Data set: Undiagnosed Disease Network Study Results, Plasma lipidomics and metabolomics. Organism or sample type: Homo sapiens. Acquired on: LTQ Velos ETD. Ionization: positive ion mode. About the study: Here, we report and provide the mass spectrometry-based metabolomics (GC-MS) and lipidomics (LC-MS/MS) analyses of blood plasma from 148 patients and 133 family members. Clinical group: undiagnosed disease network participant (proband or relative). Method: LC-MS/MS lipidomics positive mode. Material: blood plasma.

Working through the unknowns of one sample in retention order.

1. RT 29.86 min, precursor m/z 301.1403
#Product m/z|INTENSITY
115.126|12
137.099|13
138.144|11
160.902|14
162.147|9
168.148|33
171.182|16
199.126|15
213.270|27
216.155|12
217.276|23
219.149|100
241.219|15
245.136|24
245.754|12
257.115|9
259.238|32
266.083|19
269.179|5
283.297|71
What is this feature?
Tentative composition C16H22NaO4+. A better scan would help confirm this. Some main peaks are unassigned, so the spectrum may be mixed.

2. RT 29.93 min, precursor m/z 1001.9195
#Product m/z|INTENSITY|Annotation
601.558|16|C40H73O3+
602.622|17|C41H80NO+
603.569|9|
604.594|9|
615.514|6|
623.372|4|
629.798|5|
630.631|15|
631.551|7|
633.549|4|
648.558|4|C40H74NO5+
652.542|4|
673.681|7|
674.654|5|
695.458|4|
701.669|17|C46H87NO3+•
702.609|36|
703.684|10|
704.706|21|
721.596|6|
722.761|4|
849.148|6|
852.184|5|
903.929|7|
916.160|6|
917.117|12|
918.925|5|
919.901|9|C60H119O5+ (C3H2N2O lost)
934.913|5|C60H120NO5+ (C3HNO lost)
941.910|100|C62H119NO4+•
944.018|19|
966.880|8|C63H116NO5+ (H2O + NH3 lost)
983.925|23|
984.949|41|
985.872|32|
992.903|8|
What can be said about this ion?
Tentative composition C63H121N2O6+. Another ion of the same compound would help confirm this. (p = 0.84)

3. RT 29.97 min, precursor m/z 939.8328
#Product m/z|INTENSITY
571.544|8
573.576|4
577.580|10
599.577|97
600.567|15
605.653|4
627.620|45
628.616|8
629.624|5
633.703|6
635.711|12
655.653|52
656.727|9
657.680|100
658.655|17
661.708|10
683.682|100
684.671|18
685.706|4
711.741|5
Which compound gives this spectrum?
Tentative composition C61H111O6+. A better scan would help confirm this.

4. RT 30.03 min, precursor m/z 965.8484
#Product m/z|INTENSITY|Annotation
575.553|4|
597.528|59|
598.516|14|
599.532|3|
603.601|7|
625.555|81|
626.565|19|C42H74O3+•
653.606|4|
661.671|12|
662.662|3|
663.680|8|
664.783|3|
681.624|23|
682.678|7|
683.639|100|
684.644|29|
685.659|53|
686.650|15|
687.669|5|
709.649|57|
710.657|16|
711.673|4|
What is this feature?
Ion formula C61H114NaO6+; adduct and structure open. A better scan would help confirm this. (p = 0.93)

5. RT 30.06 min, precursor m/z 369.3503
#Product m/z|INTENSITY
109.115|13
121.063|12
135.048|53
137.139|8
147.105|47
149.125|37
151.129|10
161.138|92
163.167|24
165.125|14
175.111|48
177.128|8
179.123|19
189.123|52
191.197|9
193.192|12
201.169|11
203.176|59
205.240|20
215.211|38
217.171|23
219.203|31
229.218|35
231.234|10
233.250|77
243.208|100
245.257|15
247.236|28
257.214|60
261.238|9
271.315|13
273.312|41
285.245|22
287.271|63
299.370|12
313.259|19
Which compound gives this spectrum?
Ion formula C27H45+; adduct and structure open. A better scan would help confirm this. Some main peaks are unassigned, so the spectrum may be mixed.

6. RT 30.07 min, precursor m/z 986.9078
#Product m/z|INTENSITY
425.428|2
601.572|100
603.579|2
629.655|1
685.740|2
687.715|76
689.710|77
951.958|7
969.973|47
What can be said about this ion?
Tentative composition C63H120NO6+. A better scan would help confirm this.

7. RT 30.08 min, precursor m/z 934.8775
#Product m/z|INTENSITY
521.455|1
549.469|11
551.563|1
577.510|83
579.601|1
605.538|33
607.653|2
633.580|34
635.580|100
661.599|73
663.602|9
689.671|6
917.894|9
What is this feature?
Ion formula C59H116NO6+; adduct and structure open.

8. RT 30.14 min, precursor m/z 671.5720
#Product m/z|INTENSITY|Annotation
95.085|2|
109.101|2|
121.101|1|
135.117|3|
147.117|5|C11H15+
149.132|3|
161.132|4|C12H17+
175.148|2|
215.180|1|
243.211|1|
257.226|1|
287.273|1|
303.229|97|C18H32NaO2+
369.351|16|C27H45+
671.573|100|precursor
Which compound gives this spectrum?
A weak lead: CE 18:2, C45H76O2, [M+Na]+. (p = 0.58)

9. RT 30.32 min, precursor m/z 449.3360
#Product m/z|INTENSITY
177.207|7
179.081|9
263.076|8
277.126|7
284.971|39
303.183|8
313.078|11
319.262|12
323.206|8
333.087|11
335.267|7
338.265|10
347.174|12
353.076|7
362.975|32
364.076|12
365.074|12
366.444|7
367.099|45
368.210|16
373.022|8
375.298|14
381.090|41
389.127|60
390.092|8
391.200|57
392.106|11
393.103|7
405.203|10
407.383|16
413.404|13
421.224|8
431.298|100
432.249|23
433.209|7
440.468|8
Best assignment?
Tentative composition C26H45N2O4+. A better scan would help confirm this. Some main peaks are unassigned, so the spectrum may be mixed.

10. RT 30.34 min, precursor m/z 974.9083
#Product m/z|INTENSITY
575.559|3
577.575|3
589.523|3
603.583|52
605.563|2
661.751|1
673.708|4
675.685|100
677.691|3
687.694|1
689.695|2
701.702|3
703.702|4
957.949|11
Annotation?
Tentative composition C62H120NO6+. (p = 0.79)

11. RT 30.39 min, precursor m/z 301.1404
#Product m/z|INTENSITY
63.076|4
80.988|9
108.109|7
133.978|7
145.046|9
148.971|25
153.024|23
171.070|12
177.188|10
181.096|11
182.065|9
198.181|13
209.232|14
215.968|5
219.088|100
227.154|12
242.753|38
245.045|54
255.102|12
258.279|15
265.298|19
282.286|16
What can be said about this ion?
Tentative composition C16H22NaO4+. A better scan would help confirm this. Some main peaks are unassigned, so the spectrum may be mixed.

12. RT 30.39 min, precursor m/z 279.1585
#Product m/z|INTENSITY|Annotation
128.953|5|
142.958|2|
149.023|100|C8H5O3+
160.978|2|
209.096|1|
262.181|2|
Best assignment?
Ion C16H23O4+, likely [M+H]+ of C16H22O4; structure open. Class: Benzene and substituted derivatives. (p = 0.98).
Possible structures for C16H22O4 [M+H]+ (probability): 30% Dibutyl phthalate, CCCCOC(=O)c1ccccc1C(=O)OCCCC; 11% Diisobutyl phthalate, CC(C)COC(=O)c1ccccc1C(=O)OCC(C)C; 7% MEHP, CCCCC(CC)COC(=O)c1ccccc1C(=O)O; 5% Octyl hydrogen phthalate, CCCCCCCCOC(=O)c1ccccc1C(=O)O; 47% none of these

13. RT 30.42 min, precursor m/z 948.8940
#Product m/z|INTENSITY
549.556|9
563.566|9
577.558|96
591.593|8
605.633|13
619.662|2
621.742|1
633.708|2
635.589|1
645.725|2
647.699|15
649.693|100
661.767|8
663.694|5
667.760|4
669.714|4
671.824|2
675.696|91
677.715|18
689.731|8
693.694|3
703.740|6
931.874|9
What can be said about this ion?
Tentative composition C60H118NO6+.

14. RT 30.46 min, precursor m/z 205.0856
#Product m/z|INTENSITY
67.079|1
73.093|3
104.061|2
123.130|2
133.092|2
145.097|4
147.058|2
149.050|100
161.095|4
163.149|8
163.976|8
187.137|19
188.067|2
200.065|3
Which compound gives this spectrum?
Likely siloxane background ion. (p = 0.95)

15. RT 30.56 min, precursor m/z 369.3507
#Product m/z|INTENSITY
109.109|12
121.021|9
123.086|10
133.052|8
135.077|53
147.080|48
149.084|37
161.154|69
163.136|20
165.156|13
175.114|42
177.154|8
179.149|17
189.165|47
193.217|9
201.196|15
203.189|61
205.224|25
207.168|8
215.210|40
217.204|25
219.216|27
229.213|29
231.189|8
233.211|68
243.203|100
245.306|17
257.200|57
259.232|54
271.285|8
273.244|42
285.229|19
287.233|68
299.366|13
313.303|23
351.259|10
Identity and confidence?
Tentative composition C27H45+. A better scan would help confirm this. Some main peaks are unassigned, so the spectrum may be mixed.

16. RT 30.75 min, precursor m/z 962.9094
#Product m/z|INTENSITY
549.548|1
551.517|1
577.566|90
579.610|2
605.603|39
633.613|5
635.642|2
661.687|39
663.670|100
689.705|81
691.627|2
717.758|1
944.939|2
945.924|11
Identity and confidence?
Tentative composition C61H120NO6+.
